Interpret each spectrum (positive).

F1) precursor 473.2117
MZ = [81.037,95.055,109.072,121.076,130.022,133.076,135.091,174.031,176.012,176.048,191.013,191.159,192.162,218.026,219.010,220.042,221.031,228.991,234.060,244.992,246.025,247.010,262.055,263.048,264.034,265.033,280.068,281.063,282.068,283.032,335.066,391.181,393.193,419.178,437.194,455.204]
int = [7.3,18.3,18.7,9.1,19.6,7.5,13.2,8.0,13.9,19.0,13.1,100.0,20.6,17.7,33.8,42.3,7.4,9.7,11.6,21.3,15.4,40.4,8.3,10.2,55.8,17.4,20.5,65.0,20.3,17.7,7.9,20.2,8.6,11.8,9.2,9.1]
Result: Neutral losses: 3 H2O to 419.178. Retention 5.0 min.

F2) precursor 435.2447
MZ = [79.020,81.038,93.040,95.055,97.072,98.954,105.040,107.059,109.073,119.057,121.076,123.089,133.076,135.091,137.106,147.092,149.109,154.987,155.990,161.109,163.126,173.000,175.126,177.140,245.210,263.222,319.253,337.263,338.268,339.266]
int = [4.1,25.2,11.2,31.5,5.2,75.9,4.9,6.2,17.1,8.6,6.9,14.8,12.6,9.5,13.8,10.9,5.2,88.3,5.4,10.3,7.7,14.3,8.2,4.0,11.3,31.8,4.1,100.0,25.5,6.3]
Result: Unknown. Retention 5.1 min.

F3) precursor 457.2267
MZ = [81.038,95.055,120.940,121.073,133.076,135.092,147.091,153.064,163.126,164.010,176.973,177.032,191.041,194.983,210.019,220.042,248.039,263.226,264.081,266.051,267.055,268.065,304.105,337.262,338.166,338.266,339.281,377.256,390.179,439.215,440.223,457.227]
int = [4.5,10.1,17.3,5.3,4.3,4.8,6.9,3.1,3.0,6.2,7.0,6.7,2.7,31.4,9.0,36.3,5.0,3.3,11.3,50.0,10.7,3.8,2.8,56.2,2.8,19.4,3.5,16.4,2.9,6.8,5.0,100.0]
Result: Neutral losses: H2O to 439.215. Retention 5.1 min.

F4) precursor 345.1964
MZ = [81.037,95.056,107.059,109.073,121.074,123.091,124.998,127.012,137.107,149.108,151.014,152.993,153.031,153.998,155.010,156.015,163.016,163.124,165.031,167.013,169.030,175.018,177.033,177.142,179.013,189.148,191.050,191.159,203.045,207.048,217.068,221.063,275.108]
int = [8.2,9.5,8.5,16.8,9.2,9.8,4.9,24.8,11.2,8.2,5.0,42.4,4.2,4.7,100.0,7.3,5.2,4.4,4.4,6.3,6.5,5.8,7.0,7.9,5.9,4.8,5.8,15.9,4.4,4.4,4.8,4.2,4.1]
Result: Not annotated. Retention 5.6 min.

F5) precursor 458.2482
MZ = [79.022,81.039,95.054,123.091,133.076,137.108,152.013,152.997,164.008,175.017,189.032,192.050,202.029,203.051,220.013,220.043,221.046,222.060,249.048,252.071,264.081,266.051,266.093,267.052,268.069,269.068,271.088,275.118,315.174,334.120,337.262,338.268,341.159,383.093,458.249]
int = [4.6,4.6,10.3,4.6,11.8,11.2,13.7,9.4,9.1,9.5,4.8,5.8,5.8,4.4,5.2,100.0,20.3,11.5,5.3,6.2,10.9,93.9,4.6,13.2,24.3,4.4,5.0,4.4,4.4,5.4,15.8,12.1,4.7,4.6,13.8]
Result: Not annotated. Retention 5.0 min.

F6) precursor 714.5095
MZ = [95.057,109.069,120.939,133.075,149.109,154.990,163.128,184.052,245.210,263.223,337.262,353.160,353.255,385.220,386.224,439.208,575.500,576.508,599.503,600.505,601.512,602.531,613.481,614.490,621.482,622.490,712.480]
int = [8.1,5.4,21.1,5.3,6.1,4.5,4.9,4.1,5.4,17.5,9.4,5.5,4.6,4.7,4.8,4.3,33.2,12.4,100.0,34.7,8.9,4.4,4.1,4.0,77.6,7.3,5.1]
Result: Tentative composition C39H73NO8P+. This scan alone may not settle the call. Retention 6.4 min.
Assigned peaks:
- 621.482 C34H70O7P+ (C5H3NO lost)
- 614.490 C35H69NO5P+
- 576.508 C37H68O4+•
- 263.223 C14H31O4+
- 245.210 C14H29O3+
- 154.990 C6H4O3P+

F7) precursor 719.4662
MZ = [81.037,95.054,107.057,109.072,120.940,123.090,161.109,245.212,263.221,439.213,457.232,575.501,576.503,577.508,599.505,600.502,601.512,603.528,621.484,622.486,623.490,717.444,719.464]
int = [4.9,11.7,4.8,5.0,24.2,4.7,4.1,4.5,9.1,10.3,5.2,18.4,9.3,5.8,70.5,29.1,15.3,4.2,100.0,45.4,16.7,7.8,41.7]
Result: Tentative composition C39H69NaO8P+. Retention 6.3 min.

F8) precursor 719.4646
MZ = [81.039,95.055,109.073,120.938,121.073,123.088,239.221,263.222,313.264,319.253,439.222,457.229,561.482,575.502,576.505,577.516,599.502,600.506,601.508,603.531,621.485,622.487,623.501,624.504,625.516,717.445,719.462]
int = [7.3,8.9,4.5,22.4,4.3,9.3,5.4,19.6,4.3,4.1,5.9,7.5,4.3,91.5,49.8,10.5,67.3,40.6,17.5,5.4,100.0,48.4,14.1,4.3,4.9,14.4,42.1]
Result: Likely the lipid PA 36:4 (C39H69O8P, [M+Na]+). This scan alone may not settle the call. Retention 6.8 min.
Assigned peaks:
- 719.462 C39H69NaO8P+ precursor
- 623.501 C39H68NaO4+ (HO4P lost)
- 621.485 C39H66NaO4+ (H3PO4 lost)
- 599.502 C37H68NaO4+
- 439.222 C21H37NaO6P+
- 263.222 C14H31O4+

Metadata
Sample origin: Chrysomphalina aurantiaca
Acquired on: impact HD
Setting: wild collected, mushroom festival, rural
Material: mushroom fruiting body tissue
Extract: methanol
Study: Mount Pisgah Mushrooms 2019 Samples
Keywords: Mushrooms, Mount Pisgah
